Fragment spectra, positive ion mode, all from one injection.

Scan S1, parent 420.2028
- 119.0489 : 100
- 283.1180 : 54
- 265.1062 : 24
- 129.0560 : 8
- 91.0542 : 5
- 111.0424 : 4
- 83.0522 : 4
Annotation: Fragment formulas: 283.1180 C14H19O6+, 265.1062 C14H17O5+, 119.0489 C8H7O+, 91.0542 C7H7+. Ion C22H30NO7+, likely [M+NH4]+ of C22H26O7; structure open. (p = 0.90). Observed at 5.3 min.

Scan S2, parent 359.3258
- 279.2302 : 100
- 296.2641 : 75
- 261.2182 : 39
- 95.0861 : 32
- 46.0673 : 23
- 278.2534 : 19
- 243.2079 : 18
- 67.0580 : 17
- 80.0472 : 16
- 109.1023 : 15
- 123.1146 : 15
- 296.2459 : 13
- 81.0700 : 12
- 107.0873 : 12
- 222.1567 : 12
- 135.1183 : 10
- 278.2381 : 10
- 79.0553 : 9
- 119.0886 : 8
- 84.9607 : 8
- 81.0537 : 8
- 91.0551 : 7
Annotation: By mass alone: 109.1023 C8H13+, 95.0861 C7H11+, 91.0551 C7H7+, 81.0700 C6H9+, 79.0553 C6H7+. Formula: undetermined. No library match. Observed at 5.3 min.

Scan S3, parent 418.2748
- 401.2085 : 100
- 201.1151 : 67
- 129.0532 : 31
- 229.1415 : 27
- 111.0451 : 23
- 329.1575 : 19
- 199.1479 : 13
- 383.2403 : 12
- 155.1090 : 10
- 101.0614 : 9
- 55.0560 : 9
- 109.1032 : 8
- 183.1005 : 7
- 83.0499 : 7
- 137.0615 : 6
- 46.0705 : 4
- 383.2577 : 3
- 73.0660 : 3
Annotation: By mass alone: 111.0451 C6H7O2+, 83.0499 C5H7O+. Formula: undetermined. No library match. Observed at 5.3 min.

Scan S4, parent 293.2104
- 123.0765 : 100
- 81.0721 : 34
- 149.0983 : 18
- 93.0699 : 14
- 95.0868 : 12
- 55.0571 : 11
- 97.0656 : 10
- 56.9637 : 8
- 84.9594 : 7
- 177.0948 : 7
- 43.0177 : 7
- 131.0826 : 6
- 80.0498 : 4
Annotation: Tentative composition C18H29O3+. Another ion of the same compound would help confirm this. Some main peaks are unassigned, so the spectrum may be mixed. Observed at 5.4 min.

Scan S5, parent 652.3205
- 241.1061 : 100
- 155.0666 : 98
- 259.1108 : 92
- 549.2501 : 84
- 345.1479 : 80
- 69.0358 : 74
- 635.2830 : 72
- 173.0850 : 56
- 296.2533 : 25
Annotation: Tentative composition C29H50NO15+. A better scan would help confirm this. Observed at 5.4 min.

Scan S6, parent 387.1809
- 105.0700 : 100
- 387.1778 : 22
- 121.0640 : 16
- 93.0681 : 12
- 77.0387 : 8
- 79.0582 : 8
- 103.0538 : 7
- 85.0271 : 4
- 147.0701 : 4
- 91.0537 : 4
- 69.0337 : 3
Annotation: Ion C22H27O6+, likely [M+H]+ of C22H26O6; structure open. (p = 0.90). Observed at 5.4 min.
Structure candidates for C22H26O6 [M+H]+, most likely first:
  Cc1ccc(C2OC3COC(c4ccc(C)cc4)OC3C(C(O)CO)O2)cc1 51%
  Cc1ccc(C2OCC(C3OC(c4ccc(C)cc4)OC3C(O)CO)O2)cc1 5%
  Cc1ccc(C2OCC(C(O)C(O)C3COC(c4ccc(C)cc4)O3)O2)cc1 4%
  something else 40%

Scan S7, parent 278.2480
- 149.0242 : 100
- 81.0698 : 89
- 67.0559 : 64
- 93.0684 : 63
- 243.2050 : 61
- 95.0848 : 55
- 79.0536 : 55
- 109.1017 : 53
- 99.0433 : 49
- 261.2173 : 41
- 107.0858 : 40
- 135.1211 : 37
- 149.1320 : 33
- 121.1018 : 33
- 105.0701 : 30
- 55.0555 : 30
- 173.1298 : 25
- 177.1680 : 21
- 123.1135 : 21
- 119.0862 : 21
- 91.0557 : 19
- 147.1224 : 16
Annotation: The ion is C18H32NO+. A better scan would help confirm this. Some main peaks are unassigned, so the spectrum may be mixed. Observed at 5.4 min.

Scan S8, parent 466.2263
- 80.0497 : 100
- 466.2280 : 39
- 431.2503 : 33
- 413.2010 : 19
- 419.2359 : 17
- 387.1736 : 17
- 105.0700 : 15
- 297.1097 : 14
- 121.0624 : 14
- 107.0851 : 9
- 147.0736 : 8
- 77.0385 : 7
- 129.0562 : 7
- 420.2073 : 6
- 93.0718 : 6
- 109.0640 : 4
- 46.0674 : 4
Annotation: By mass alone: 107.0851 C8H11+, 105.0700 C8H9+, 80.0497 C5H6N+, 77.0385 C6H5+. Formula: undetermined. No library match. Observed at 5.4 min.

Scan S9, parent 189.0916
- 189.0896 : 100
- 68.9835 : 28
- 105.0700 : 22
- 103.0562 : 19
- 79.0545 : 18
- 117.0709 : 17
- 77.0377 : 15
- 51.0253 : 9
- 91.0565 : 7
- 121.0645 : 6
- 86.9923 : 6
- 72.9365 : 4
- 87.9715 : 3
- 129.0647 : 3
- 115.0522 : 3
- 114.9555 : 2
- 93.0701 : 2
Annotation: By mass alone: 117.0709 C9H9+, 105.0700 C8H9+, 93.0701 C7H9+, 79.0545 C6H7+. Formula: undetermined. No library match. Observed at 5.4 min.

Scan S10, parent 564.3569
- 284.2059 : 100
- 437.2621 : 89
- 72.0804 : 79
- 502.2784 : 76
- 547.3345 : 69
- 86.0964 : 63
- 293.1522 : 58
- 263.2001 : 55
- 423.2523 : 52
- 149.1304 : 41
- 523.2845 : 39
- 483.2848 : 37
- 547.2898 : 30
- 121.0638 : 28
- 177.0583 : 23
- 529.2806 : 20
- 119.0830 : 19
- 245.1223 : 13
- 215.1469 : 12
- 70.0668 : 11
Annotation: By mass alone: 86.0964 C5H12N+, 72.0804 C4H10N+. Often a marker: 86.0964 (leucine or isoleucine immonium); isomers are possible. Formula: undetermined. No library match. Observed at 5.4 min.

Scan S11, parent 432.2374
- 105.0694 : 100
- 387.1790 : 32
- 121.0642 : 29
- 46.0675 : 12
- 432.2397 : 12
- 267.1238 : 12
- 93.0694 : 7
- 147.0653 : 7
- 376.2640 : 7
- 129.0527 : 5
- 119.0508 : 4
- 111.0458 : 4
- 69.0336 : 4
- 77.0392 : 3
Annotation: Losses from the precursor: C2H7N to 387.1790. Main product ions: 387.1790 C22H27O6+, 121.0642 C8H9O+, 105.0694 C8H9+. Tentative composition C24H34NO6+. (p = 0.85). Observed at 5.4 min.

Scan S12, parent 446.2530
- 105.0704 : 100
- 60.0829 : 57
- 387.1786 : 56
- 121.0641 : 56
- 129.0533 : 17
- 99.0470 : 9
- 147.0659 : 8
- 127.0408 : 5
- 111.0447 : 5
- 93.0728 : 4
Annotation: Losses from the precursor: C3H9N to 387.1786. By mass alone: 105.0704 C8H9+. Formula: undetermined. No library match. Observed at 5.4 min.

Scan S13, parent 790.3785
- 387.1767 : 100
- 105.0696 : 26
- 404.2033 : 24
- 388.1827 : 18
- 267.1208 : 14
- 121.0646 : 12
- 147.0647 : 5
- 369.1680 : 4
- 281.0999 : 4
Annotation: Ion C44H56NO12+, likely [2M+NH4]+ of C22H26O6; structure open. Another ion of the same compound would help confirm this. (p = 0.85). Observed at 5.4 min.

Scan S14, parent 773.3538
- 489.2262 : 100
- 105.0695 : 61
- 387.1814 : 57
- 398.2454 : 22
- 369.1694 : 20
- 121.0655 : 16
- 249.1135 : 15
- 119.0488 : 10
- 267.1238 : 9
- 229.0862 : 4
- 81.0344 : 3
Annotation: Tentative composition C44H53O12+. Another ion of the same compound would help confirm this. (p = 0.61). Observed at 5.5 min.

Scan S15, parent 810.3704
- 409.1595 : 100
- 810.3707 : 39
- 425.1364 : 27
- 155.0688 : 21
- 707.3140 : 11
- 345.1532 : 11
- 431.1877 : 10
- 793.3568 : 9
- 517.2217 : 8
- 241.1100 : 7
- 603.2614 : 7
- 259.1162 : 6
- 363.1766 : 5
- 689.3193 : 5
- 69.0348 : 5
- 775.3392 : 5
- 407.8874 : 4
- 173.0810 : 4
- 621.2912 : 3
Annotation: Tentatively CC(O)CC(=O)OC(C)CC(=O)OC(C)CC(=O)OC(C)CC(=O)OC(C)CC(=O)OC(C)CC(=O)OC(C)CC(=O)OC(C)CC(=O)OC(C)CC(=O)O (C36H56O19, [M+NH4]+). A better scan would help confirm this. (p = 0.61). Observed at 5.5 min.
Structure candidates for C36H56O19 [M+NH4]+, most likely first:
  CC(O)CC(=O)OC(C)CC(=O)OC(C)CC(=O)OC(C)CC(=O)OC(C)CC(=O)OC(C)CC(=O)OC(C)CC(=O)OC(C)CC(=O)OC(C)CC(=O)O 61%
  something else 39%

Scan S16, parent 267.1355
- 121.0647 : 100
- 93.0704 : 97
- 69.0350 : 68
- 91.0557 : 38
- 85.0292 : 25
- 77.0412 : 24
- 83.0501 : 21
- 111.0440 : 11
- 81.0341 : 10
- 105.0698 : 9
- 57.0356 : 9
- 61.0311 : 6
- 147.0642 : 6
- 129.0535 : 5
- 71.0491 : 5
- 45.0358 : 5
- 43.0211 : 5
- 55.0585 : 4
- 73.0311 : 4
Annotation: By mass alone: 105.0698 C8H9+, 93.0704 C7H9+, 85.0292 C4H5O2+, 83.0501 C5H7O+, 81.0341 C5H5O+. Formula: undetermined. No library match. Observed at 5.5 min.

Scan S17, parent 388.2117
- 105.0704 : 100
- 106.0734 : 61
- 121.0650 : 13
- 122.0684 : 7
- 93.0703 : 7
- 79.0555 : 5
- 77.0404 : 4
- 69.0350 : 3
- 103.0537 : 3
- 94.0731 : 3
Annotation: By mass alone: 105.0704 C8H9+, 93.0703 C7H9+. Formula: undetermined. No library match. Observed at 5.5 min.

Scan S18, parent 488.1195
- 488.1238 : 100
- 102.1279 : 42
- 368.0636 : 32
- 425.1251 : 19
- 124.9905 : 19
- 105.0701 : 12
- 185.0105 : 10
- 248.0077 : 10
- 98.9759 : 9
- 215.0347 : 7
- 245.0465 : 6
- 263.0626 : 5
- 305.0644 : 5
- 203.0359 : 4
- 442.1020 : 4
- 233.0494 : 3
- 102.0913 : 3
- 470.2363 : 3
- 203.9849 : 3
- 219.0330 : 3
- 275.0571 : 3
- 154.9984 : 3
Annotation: By mass alone: 105.0701 C8H9+, 102.1279 C6H16N+. Formula: undetermined. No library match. Observed at 5.5 min.

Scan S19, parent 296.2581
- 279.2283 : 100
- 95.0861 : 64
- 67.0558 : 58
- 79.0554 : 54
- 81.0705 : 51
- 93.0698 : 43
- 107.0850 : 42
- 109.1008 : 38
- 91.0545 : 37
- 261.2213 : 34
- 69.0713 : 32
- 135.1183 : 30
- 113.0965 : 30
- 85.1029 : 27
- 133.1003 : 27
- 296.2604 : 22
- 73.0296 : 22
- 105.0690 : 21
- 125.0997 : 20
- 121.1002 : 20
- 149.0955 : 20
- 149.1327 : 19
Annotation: Losses from the precursor: H2O + NH3 to 261.2213. Assigned ions: 109.1008 C8H13+, 107.0850 C8H11+, 95.0861 C7H11+, 93.0698 C7H9+, 81.0705 C6H9+, 79.0554 C6H7+. Tentative composition C18H34NO2+. (p = 0.88). Observed at 5.5 min.

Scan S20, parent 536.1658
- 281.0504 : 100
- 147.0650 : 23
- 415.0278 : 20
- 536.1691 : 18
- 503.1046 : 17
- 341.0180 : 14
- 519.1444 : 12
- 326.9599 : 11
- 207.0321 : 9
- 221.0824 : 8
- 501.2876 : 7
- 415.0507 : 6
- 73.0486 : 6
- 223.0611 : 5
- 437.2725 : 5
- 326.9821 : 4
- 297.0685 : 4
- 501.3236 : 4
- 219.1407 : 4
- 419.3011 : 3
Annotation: Likely siloxane background ion. (p = 0.95). Observed at 5.5 min.

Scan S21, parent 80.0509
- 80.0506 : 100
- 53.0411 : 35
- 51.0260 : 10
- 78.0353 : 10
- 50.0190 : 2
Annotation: Losses from the precursor: HCN to 53.0411. The ion is C5H6N+. Observed at 5.5 min.

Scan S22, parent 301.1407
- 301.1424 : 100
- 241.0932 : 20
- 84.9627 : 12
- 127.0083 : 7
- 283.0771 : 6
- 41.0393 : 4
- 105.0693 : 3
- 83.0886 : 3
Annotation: By mass alone: 105.0693 C8H9+, 41.0393 C3H5+. Formula: undetermined. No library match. Observed at 5.5 min.

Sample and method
Source given for the study: unidentified soil organisms
Instrument: TripleTOF 5600
Run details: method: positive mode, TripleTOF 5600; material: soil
Project: Nitrogen deposition soil samples
Accession: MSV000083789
